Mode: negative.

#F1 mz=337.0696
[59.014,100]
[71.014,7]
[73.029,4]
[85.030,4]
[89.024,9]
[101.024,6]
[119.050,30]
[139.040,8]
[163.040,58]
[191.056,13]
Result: Fragments with one fitting formula: 139.040 C7H7O3-, 101.024 C4H5O3-, 89.024 C3H5O3-, 71.014 C3H3O2-, 59.014 C2H3O2-. No formula scored well. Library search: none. Collision energy 27.5.

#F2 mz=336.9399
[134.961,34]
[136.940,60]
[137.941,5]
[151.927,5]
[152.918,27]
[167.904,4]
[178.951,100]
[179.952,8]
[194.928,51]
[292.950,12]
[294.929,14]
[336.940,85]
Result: Reads as inorganic or metal-containing ion. Confidence 0.80. Collision energy 27.5.

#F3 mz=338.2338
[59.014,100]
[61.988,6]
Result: Ion C19H32NO4-, likely [M-H]- of C19H33NO4; structure open. Confidence 0.83. Collision energy 27.5.

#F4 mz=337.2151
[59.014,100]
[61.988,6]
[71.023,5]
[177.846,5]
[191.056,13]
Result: Best ion formula, uncertain: C16H34O5P-. Confidence 0.54. Collision energy 27.5.

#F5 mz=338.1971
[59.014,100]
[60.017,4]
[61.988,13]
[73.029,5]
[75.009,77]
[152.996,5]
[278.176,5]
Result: Assigned ions: 278.176 C16H24NO3-, 75.009 C2H3O3-, 73.029 C3H5O2-, 59.014 C2H3O2-. Best ion formula, uncertain: C18H28NO5-. Confidence 0.87. Collision energy 27.5.

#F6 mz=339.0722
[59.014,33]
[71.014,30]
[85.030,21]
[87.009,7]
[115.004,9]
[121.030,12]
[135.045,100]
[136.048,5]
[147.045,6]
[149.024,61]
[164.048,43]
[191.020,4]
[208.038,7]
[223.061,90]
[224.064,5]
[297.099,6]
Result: Fragments: 223.061 C11H11O5-, 149.024 C8H5O3-, 135.045 C8H7O2-, 85.030 C4H5O2-, 71.014 C3H3O2-, 59.014 C2H3O2-. [M-H]- of C15H16O9; probably Sinapoyl malate, COc1cc(C=CC(=O)OC(CC(=O)O)C(=O)O)cc(OC)c1O or a near isomer. Class: Cinnamic acids and derivatives. Confidence 0.82. Collision energy 27.5.
Structure candidates for C15H16O9 [M-H]-, most likely first: Sinapoyl malate, COc1cc(C=CC(=O)OC(CC(=O)O)C(=O)O)cc(OC)c1O 0.13; other 0.87

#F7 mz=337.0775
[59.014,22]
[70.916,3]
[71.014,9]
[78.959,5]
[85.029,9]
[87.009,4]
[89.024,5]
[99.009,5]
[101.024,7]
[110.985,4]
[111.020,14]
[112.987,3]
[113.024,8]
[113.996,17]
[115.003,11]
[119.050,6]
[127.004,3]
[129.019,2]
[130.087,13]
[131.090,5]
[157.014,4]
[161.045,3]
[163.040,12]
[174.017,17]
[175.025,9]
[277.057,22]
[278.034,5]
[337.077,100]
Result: Losses from the precursor: C2H4O2 to 277.057, C6H10O5 to 175.025, C6H8O6 to 161.045, C6H12O6 to 157.014. Best ion formula, uncertain: C12H17O11-. This spectrum alone may not be enough to confirm it. Confidence 0.60. Collision energy 27.5.

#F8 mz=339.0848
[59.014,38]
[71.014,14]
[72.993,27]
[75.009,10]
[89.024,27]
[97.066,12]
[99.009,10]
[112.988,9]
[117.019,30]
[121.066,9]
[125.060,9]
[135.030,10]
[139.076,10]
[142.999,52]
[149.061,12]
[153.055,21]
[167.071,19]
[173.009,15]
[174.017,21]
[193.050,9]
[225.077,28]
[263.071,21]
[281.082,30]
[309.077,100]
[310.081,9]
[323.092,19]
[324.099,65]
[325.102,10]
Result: Fragments with one fitting formula: 142.999 C5H3O5-, 89.024 C3H5O3-, 72.993 C2HO3-, 71.014 C3H3O2-, 59.014 C2H3O2-. Often a marker: 89.024 (lactate); isomers are possible. No formula scored well. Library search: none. Collision energy 27.5.

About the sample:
Study organism: Zanthoxylum armatum
Instrument: Q Exactive
Dataset: Reference metabolome of Zanthoxylum armatum, several tissues, redundant spectra removed
